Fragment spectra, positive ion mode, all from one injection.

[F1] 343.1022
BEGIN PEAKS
181.0493 <1.000> [C9H9O4+ loss of C6H10O5]
182.0527 <0.118>
137.0596 <0.115> [C8H9O2+]
325.0913 <0.073> [C15H17O8+ loss of H2O]
81.0340 <0.064> [C5H5O+]
140.0467 <0.056>
155.0701 <0.053> [C8H11O3+ loss of C7H8O6]
76.0399 <0.051>
163.0752 <0.050> [C10H11O2+ loss of C5H8O7]
251.2002 <0.045>
199.0599 <0.045> [C9H11O5+ loss of C6H8O4]
95.0859 <0.042> [C7H11+]
109.0286 <0.039>
85.0289 <0.039>
326.2320 <0.033>
109.1014 <0.032>
81.0704 <0.028>
171.0651 <0.026>
97.0288 <0.024>
133.0648 <0.024>
233.1896 <0.021>
END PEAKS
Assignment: [M+H-H2O]+ of C15H20O10; a weak lead is COc1cc(C(=O)OCC2OC(O)C(O)C(O)C2O)cc(OC)c1O or something close to it. Confidence 0.60. RT = 174 s.
Structure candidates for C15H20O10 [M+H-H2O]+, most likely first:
- COc1cc(C(=O)OCC2OC(O)C(O)C(O)C2O)cc(OC)c1O, p=0.60
- Benzoic acid + 1O, 2MeO, O-Hex, COc1cc(C(=O)OC2OC(CO)C(O)C(O)C2O)cc(OC)c1O, p=0.04
- other, p=0.36

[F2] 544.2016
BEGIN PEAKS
181.0494 <1.000> [C9H9O4+]
185.0806 <0.202> [C9H13O4+]
182.0527 <0.109>
199.0599 <0.086> [C9H11O5+]
325.0913 <0.061> [C15H17O8+]
153.0545 <0.055> [C8H9O3+]
343.1019 <0.047> [C15H19O9+]
155.0701 <0.040>
186.0841 <0.023>
140.0485 <0.022>
END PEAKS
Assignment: [M+NH4]+ of C24H30O13; a weak lead is COc1cc(C(=O)OCC2OC(Oc3cc(OC)c(OC)c(OC)c3)C(O)C(O)C2O)cc(OC)c1O or something close to it. Class: Tannins. Confidence 0.53. RT = 175 s.
Structure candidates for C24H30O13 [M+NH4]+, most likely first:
- COc1cc(C(=O)OCC2OC(Oc3cc(OC)c(OC)c(OC)c3)C(O)C(O)C2O)cc(OC)c1O, p=0.38
- other, p=0.62

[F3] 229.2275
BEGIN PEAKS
184.1694 <1.000> [C11H22NO+ loss of C2H7N]
229.2271 <0.511> [C13H29N2O+ precursor]
185.1728 <0.136>
127.1117 <0.047> [C8H15O+ (*C(=O)CCCCCCC)]
109.1014 <0.022>
END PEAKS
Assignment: Likely N-[3-(dimethylamino)propyl]octanamide, CCCCCCCC(=O)NCCCN(C)C (C13H28N2O, [M+H]+). Class: Fatty Acyls. Confidence 0.78. RT = 175 s.
Structure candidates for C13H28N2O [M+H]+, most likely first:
- N-[3-(dimethylamino)propyl]octanamide, CCCCCCCC(=O)NCCCN(C)C, p=0.78
- other, p=0.22

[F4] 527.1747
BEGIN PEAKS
181.0494 <1.000> [C9H9O4+]
185.0806 <0.147> [C9H13O4+]
182.0527 <0.115>
199.0599 <0.066> [C9H11O5+]
325.0914 <0.057> [C15H17O8+]
153.0546 <0.057> [C8H9O3+]
155.0702 <0.039>
140.0467 <0.029>
343.1020 <0.025>
81.0340 <0.020>
END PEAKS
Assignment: [M+H]+ of C24H30O13; a weak lead is COc1cc(C(=O)OCC2OC(Oc3cc(OC)c(OC)c(OC)c3)C(O)C(O)C2O)cc(OC)c1O or something close to it. Class: Tannins. Confidence 0.53. RT = 175 s.
Structure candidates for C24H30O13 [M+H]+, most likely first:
- COc1cc(C(=O)OCC2OC(Oc3cc(OC)c(OC)c(OC)c3)C(O)C(O)C2O)cc(OC)c1O, p=0.12
- COc1cc(OC)c(OC2OC(COC(=O)c3cc(OC)c(O)c(OC)c3)C(O)C(O)C2O)c(OC)c1 (in silico), p=0.04
- other, p=0.84

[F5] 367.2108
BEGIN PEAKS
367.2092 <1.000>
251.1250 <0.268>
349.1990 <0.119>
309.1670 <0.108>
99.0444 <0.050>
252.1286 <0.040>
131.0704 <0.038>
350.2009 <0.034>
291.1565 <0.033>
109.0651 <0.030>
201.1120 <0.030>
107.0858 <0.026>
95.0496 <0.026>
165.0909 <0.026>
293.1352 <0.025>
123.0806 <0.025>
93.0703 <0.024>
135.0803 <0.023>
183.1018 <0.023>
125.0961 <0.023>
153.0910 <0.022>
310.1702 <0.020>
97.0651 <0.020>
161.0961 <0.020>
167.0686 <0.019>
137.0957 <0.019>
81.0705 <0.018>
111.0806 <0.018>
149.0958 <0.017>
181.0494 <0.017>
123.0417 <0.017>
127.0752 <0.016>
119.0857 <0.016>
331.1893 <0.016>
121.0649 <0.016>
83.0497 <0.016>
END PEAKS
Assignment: Probably not a sample metabolite as such: magnesium adduct ion, MgC16H36O5Cl+. Confidence 0.67. RT = 176 s

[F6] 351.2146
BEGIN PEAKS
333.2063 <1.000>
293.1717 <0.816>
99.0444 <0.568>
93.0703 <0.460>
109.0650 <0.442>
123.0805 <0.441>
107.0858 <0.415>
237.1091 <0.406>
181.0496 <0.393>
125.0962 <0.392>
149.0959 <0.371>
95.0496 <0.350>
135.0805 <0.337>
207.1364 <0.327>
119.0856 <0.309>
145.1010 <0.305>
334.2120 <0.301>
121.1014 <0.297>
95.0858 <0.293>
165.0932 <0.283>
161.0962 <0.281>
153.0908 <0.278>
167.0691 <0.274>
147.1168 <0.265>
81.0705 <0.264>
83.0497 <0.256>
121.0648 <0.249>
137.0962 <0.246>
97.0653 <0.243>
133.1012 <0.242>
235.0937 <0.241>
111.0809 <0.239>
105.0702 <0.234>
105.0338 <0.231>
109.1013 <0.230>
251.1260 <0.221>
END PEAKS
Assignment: Fragments with one fitting formula: 147.1168 C11H15+, 145.1010 C11H13+, 137.0962 C9H13O+, 135.0805 C9H11O+, 133.1012 C10H13+, 125.0962 C8H13O+, 123.0805 C8H11O+, 121.1014 C9H13+, 121.0648 C8H9O+, 119.0856 C9H11+, 111.0809 C7H11O+, 109.1013 C8H13+, 109.0650 C7H9O+, 107.0858 C8H11+, 105.0702 C8H9+, 99.0444 C5H7O2+, 97.0653 C6H9O+, 95.0858 C7H11+, 95.0496 C6H7O+, 93.0703 C7H9+, 83.0497 C5H7O+, 81.0705 C6H9+. RT = 177 s

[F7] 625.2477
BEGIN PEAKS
181.0494 <1.000> [C9H9O4+]
265.1432 <0.133> [C15H21O4+]
182.0528 <0.110>
199.0600 <0.066> [C9H11O5+]
343.1020 <0.046> [C15H19O9+]
155.0702 <0.041> [C8H11O3+]
325.0914 <0.040>
247.1327 <0.030>
140.0466 <0.028>
193.0859 <0.024>
266.1466 <0.024>
END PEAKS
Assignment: [M+H]+ of C30H40O14; a weak lead is COc1cc(C(=O)OCC2OC(OC3CC4(C)COC(C)(C3)C4(O)C=CC(C)=CC(=O)O)C(O)C(O)C2O)cc(OC)c1O or something close to it. Class: Tannins. Confidence 0.64. RT = 178 s.
Structure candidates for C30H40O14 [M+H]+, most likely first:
- COc1cc(C(=O)OCC2OC(OC3CC4(C)COC(C)(C3)C4(O)C=CC(C)=CC(=O)O)C(O)C(O)C2O)cc(OC)c1O, p=0.64
- other, p=0.36

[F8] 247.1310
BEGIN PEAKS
247.1303 <1.000> [C13H20NaO3+ precursor]
203.1064 <0.098>
231.1013 <0.078>
124.0870 <0.073>
185.0962 <0.066>
189.0910 <0.062>
161.0960 <0.056> [C11H13O+ loss of C2H7NaO2]
145.1011 <0.056> [C11H13+ loss of C2H7NaO3]
191.1063 <0.048> [C12H15O2+ loss of CH5NaO]
143.0854 <0.046> [C11H11+ loss of C2H9NaO3]
131.0857 <0.043> [C10H11+ loss of C3H9NaO3]
159.0803 <0.043> [C11H11O+ loss of C2H9NaO2]
83.0860 <0.041> [C6H11+ loss of C7H9NaO3]
119.0857 <0.040> [C9H11+ loss of C4H9NaO3]
175.1140 <0.037>
171.1164 <0.036> [C13H15+ loss of H5NaO3]
157.1034 <0.036>
175.0986 <0.035>
105.0702 <0.035> [C8H9+ loss of C5H11NaO3]
99.0444 <0.033> [C5H7O2+ loss of C8H13NaO]
121.0650 <0.031> [C8H9O+ loss of C5H11NaO2]
133.1012 <0.031> [C10H13+ loss of C3H7NaO3]
171.0805 <0.031>
81.0704 <0.030> [C6H9+ loss of C7H11NaO3]
95.0495 <0.029> [C6H7O+ loss of C7H13NaO2]
231.1418 <0.028>
107.0858 <0.028> [C8H11+ loss of C5H9NaO3]
213.0911 <0.028>
93.0703 <0.028> [C7H9+ loss of C6H11NaO3]
187.1143 <0.028>
109.0651 <0.026> [C7H9O+ loss of C6H11NaO2]
187.0750 <0.025>
111.0444 <0.025> [C6H7O2+ loss of C7H13NaO]
185.1732 <0.025>
147.1168 <0.025> [C11H15+ loss of C2H5NaO3]
173.0960 <0.025> [C12H13O+ loss of CH7NaO2]
END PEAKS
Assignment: Ion formula probably C13H20NaO3+. Another ion of the same compound would help confirm this. Confidence 0.66. RT = 181 s

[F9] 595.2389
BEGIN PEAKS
151.0389 <1.000> [C8H7O3+]
265.1431 <0.223> [C15H21O4+]
169.0494 <0.123> [C8H9O4+]
152.0423 <0.075>
313.0914 <0.073> [C14H17O8+]
295.0810 <0.064> [C14H15O7+]
111.0443 <0.047> [C6H7O2+]
247.1323 <0.039>
193.0858 <0.038>
266.1466 <0.038>
149.0233 <0.037>
125.0597 <0.036>
193.0493 <0.028>
89.0602 <0.028>
139.0391 <0.026>
97.0298 <0.023>
END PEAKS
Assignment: Ion formula probably C29H39O13+. Confidence 0.81. RT = 181 s

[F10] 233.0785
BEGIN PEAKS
233.0783 <1.000> [C11H14NaO4+ precursor]
109.0263 <0.095> [C4H6NaO2+ loss of C7H8O2]
175.1117 <0.086>
157.1033 <0.084>
217.1225 <0.077>
105.0702 <0.073> [C8H9+ loss of C3H5NaO4]
95.0859 <0.069> [C7H11+ loss of C4H3NaO4]
145.1012 <0.068>
81.0705 <0.065> [C6H9+ loss of C5H5NaO4]
107.0859 <0.062> [C8H11+ loss of C3H3NaO4]
173.1324 <0.060>
147.1168 <0.060>
133.1012 <0.059>
131.0855 <0.057> [C10H11+ loss of CH3NaO4]
147.0807 <0.057> [C10H11O+ loss of CH3NaO3]
173.0959 <0.056>
123.0806 <0.053> [C8H11O+ loss of C3H3NaO3]
119.0857 <0.052> [C9H11+ loss of C2H3NaO4]
189.1279 <0.051>
159.1189 <0.045>
109.1016 <0.045> [C8H13+ loss of C3HNaO4]
93.0703 <0.044> [C7H9+ loss of C4H5NaO4]
83.0497 <0.042> [C5H7O+ loss of C6H7NaO3]
121.0650 <0.040> [C8H9O+ loss of C3H5NaO3]
215.1467 <0.037>
143.0854 <0.033>
215.1068 <0.033>
187.1117 <0.032>
109.0651 <0.032> [C7H9O+ loss of C4H5NaO3]
95.0497 <0.032> [C6H7O+ loss of C5H7NaO3]
171.1168 <0.032>
99.0446 <0.030> [C5H7O2+ loss of C6H7NaO2]
151.0754 <0.029> [C9H11O2+ (*CCOC(=O)c1ccccc1)]
121.1017 <0.028> [C9H13+ loss of C2HNaO4]
79.0549 <0.027> [C6H7+ (*c1ccccc1)]
199.1113 <0.026>
END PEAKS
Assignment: Likely 2-(2-Hydroxyethoxy)ethyl benzoate, O=C(OCCOCCO)c1ccccc1 (C11H14O4, [M+Na]+). Class: Benzene and substituted derivatives. Another ion of the same compound would help confirm this. Confidence 0.71. RT = 182 s

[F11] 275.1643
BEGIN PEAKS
232.1806 <1.000>
95.0608 <0.314>
257.1532 <0.205> [C17H21O2+ loss of H2O]
197.1325 <0.166> [C15H17+ loss of C2H6O3]
109.1015 <0.155> [C8H13+ loss of C9H10O3]
150.1275 <0.146>
105.0702 <0.145> [C8H9+ loss of C9H14O3]
135.0804 <0.140> [C9H11O+ loss of C8H12O2]
81.0704 <0.132> [C6H9+ loss of C11H14O3]
233.1840 <0.128>
119.0857 <0.127> [C9H11+ loss of C8H12O3]
133.1012 <0.127> [C10H13+ loss of C7H10O3]
149.0960 <0.123> [C10H13O+ loss of C7H10O2]
107.0858 <0.123> [C8H11+ loss of C9H12O3]
93.0703 <0.117> [C7H9+ loss of C10H14O3]
147.1167 <0.116> [C11H15+ loss of C6H8O3]
138.1277 <0.113>
101.0237 <0.113> [C4H5O3+ loss of C13H18]
159.1167 <0.105> [C12H15+ loss of C5H8O3]
109.0651 <0.103> [C7H9O+ loss of C10H14O2]
145.1010 <0.103> [C11H13+ loss of C6H10O3]
125.0597 <0.102> [C7H9O2+ loss of C10H14O]
95.0859 <0.099> [C7H11+ loss of C10H12O3]
121.1013 <0.098> [C9H13+ loss of C8H10O3]
121.0649 <0.094> [C8H9O+ loss of C9H14O2]
131.0856 <0.092> [C10H11+ loss of C7H12O3]
157.1011 <0.088> [C12H13+ loss of C5H10O3]
99.0444 <0.081> [C5H7O2+ loss of C12H16O]
123.0806 <0.080> [C8H11O+ loss of C9H12O2]
259.1581 <0.076>
169.1010 <0.076> [C13H13+ loss of C4H10O3]
143.0854 <0.075> [C11H11+ loss of C6H12O3]
175.1480 <0.072> [C13H19+ loss of C4H4O3]
83.0497 <0.072> [C5H7O+ loss of C12H16O2]
241.1469 <0.071>
173.0961 <0.069> [C12H13O+ loss of C5H10O2]
END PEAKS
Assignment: Composition C17H23O3+; not identified further. Confidence 0.92. RT = 183 s

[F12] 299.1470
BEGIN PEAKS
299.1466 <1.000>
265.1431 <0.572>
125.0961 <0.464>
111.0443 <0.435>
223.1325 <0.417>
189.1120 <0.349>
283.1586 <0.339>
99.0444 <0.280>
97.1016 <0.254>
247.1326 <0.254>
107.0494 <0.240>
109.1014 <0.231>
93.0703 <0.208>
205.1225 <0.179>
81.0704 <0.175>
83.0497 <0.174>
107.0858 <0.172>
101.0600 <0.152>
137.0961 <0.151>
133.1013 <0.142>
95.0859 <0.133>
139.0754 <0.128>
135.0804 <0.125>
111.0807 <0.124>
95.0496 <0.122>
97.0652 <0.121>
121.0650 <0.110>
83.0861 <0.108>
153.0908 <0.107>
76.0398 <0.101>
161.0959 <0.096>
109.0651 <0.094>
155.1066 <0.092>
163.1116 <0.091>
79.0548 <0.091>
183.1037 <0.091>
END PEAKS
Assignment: Fragments with one fitting formula: 133.1013 C10H13+, 125.0961 C8H13O+, 121.0650 C8H9O+, 111.0807 C7H11O+, 109.1014 C8H13+, 109.0651 C7H9O+, 107.0858 C8H11+, 107.0494 C7H7O+, 101.0600 C5H9O2+, 99.0444 C5H7O2+, 97.1016 C7H13+, 97.0652 C6H9O+, 95.0859 C7H11+, 95.0496 C6H7O+, 93.0703 C7H9+, 83.0861 C6H11+, 83.0497 C5H7O+, 81.0704 C6H9+, 79.0548 C6H7+, 76.0398 C2H6NO2+. RT = 184 s

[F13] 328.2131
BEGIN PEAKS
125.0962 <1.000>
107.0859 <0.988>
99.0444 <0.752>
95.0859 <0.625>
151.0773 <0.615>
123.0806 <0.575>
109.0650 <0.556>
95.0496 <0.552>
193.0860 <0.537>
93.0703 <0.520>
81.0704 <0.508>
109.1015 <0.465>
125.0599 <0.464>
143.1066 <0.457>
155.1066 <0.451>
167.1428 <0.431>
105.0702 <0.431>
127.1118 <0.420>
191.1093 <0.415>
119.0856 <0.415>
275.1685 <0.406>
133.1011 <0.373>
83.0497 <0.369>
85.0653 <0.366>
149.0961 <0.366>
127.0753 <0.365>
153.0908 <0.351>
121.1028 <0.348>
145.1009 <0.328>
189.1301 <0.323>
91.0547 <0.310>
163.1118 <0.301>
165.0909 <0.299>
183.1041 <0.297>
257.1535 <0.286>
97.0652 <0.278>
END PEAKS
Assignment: Fragments with one fitting formula: 133.1011 C10H13+, 127.1118 C8H15O+, 127.0753 C7H11O2+, 125.0962 C8H13O+, 125.0599 C7H9O2+, 123.0806 C8H11O+, 119.0856 C9H11+, 109.1015 C8H13+, 109.0650 C7H9O+, 107.0859 C8H11+, 105.0702 C8H9+, 99.0444 C5H7O2+, 97.0652 C6H9O+, 95.0859 C7H11+, 95.0496 C6H7O+, 93.0703 C7H9+, 91.0547 C7H7+, 85.0653 C5H9O+, 83.0497 C5H7O+, 81.0704 C6H9+. Often a marker: 91.0547 (benzyl or tropylium); isomers are possible. Tentative formulas, best first: C17H30NO5+, score 0.13. RT = 184 s

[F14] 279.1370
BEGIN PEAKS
279.1371 <1.000> [C19H19O2+ precursor]
211.0751 <0.601> [C14H11O2+ loss of C5H8]
225.0906 <0.553> [C15H13O2+ loss of C4H6]
237.0906 <0.533> [C16H13O2+ loss of C3H6]
232.1691 <0.150>
238.0945 <0.132>
226.0940 <0.107>
107.0494 <0.106> [C7H7O+ loss of C12H12O]
212.0784 <0.102>
262.1415 <0.093>
135.0804 <0.092> [C9H11O+ loss of C10H8O]
199.0753 <0.083> [C13H11O2+ loss of C6H8]
109.1014 <0.076> [C8H13+ loss of C11H6O2]
117.0702 <0.075> [C9H9+ loss of C10H10O2]
81.0704 <0.066> [C6H9+ loss of C13H10O2]
131.0492 <0.065> [C9H7O+ loss of C10H12O]
223.0751 <0.063> [C15H11O2+ loss of C4H8]
233.1726 <0.059>
123.0440 <0.050> [C7H7O2+ loss of C12H12]
145.0647 <0.047> [C10H9O+ loss of C9H10O]
125.0598 <0.047> [C7H9O2+ loss of C12H10]
109.0650 <0.046> [C7H9O+ loss of C12H10O]
157.1011 <0.046> [C12H13+ loss of C7H6O2]
251.1064 <0.041> [C17H15O2+ loss of C2H4]
93.0704 <0.041> [C7H9+ loss of C12H10O2]
129.0699 <0.041> [C10H9+ loss of C9H10O2]
107.0857 <0.040> [C8H11+ loss of C11H8O2]
95.0859 <0.040> [C7H11+ loss of C12H8O2]
105.0701 <0.039> [C8H9+ loss of C11H10O2]
116.0623 <0.039>
176.1718 <0.039>
133.0649 <0.039> [C9H9O+ loss of C10H10O]
133.1011 <0.035> [C10H13+ loss of C9H6O2]
95.0495 <0.035> [C6H7O+ loss of C13H12O]
149.0232 <0.034>
91.0545 <0.034> [C7H7+ loss of C12H12O2]
END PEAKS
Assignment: [M+H]+ of C19H18O2; a weak lead is Oc1ccc2cc1Oc1ccc(cc1)CCC=CC=CC2 or something close to it. Confidence 0.51. RT = 186 s.
Structure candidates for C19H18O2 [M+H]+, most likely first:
- Oc1ccc2cc1Oc1ccc(cc1)CCC=CC=CC2, p=0.41
- Oc1ccc2cc1-c1cc(ccc1O)CCC=CC=CC2, p=0.03
- other, p=0.56

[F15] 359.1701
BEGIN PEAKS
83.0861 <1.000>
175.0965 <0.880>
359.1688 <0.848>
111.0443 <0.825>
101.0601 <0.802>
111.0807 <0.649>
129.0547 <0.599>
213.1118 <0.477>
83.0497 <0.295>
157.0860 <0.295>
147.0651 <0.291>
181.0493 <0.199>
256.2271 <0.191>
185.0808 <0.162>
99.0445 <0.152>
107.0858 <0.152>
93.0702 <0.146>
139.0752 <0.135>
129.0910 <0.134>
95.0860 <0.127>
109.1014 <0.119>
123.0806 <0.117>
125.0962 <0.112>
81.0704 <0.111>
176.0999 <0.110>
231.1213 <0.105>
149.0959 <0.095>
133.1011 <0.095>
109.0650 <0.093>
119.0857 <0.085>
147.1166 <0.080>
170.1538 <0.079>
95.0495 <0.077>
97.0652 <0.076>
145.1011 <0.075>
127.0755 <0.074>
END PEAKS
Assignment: Mass differences fit C6H10O4 to 213.1118. Tentative formulas, best first: C17H27O8+, score 0.89. Top candidate: [M+H]+ of C17H26O8. If C17H27O8+: fragments: 213.1118 C11H17O4+, 185.0808 C9H13O4+, 181.0493 C9H9O4+, 175.0965 C8H15O4+, 157.0860 C8H13O3+, 149.0959 C10H13O+, 147.1166 C11H15+, 147.0651 C6H11O4+, 145.1011 C11H13+, 139.0752 C8H11O2+, 133.1011 C10H13+, 129.0910 C7H13O2+, 129.0547 C6H9O3+, 127.0755 C7H11O2+, 125.0962 C8H13O+, 123.0806 C8H11O+, 119.0857 C9H11+, 111.0807 C7H11O+, 111.0443 C6H7O2+, 109.1014 C8H13+, 109.0650 C7H9O+, 107.0858 C8H11+, 101.0601 C5H9O2+, 99.0445 C5H7O2+, 97.0652 C6H9O+, 95.0860 C7H11+, 95.0495 C6H7O+, 93.0702 C7H9+, 83.0861 C6H11+, 83.0497 C5H7O+, 81.0704 C6H9+. RT = 187 s

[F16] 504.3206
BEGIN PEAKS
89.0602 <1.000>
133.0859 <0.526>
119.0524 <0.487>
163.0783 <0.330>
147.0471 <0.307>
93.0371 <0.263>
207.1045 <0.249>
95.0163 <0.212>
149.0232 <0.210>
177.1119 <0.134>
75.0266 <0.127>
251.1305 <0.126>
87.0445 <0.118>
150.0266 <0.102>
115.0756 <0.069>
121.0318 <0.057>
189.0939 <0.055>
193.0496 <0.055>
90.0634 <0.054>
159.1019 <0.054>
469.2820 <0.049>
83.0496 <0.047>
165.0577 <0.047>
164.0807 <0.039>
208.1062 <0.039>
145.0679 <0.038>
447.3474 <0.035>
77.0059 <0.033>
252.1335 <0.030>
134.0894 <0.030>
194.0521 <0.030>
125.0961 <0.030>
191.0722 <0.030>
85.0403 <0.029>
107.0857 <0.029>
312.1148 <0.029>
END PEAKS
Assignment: Fragments with one fitting formula: 159.1019 C8H15O3+, 133.0859 C6H13O3+, 115.0756 C6H11O2+, 89.0602 C4H9O2+, 87.0445 C4H7O2+. Often a marker: 133.0859 (polyethylene glycol unit), 89.0602 (polyethylene glycol unit); isomers are possible. RT = 187 s

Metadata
Source: Homo sapiens
Acquired on: Q Exactive
Preparation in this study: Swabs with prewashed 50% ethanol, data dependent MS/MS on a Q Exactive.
Extract: 50% ethanol swab
Material: skin or object surface swab
Study: MS Group 4 Person 4.1 through 4.4
Repository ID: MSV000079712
